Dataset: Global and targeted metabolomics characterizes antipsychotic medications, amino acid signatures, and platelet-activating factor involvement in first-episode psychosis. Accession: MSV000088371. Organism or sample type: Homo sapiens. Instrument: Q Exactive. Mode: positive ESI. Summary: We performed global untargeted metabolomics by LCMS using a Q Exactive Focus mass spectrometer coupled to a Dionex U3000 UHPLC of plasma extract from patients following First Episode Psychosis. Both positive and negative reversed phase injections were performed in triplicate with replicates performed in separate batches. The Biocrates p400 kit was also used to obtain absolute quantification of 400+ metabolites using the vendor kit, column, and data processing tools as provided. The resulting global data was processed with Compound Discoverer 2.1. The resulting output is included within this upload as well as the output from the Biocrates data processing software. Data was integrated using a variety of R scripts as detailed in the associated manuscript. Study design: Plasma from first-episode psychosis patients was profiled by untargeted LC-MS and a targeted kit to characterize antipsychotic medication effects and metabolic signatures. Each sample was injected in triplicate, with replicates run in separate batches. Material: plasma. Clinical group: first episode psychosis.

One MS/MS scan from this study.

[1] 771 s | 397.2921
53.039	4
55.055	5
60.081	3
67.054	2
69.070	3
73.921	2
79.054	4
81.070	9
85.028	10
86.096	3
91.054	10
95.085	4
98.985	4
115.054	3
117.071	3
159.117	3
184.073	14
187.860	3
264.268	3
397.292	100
By mass alone: 159.117 C12H15+, 115.054 C9H7+, 95.085 C7H11+, 91.054 C7H7+, 86.096 C5H12N+, 85.028 C4H5O2+, 81.070 C6H9+, 79.054 C6H7+, 69.070 C5H9+, 67.054 C5H7+, 60.081 C3H10N+, 55.055 C4H7+, 53.039 C4H5+. Commonly read as 91.054 (benzyl or tropylium), 85.028 (the acylcarnitine marker), though other structures fit. Formula: undetermined. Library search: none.
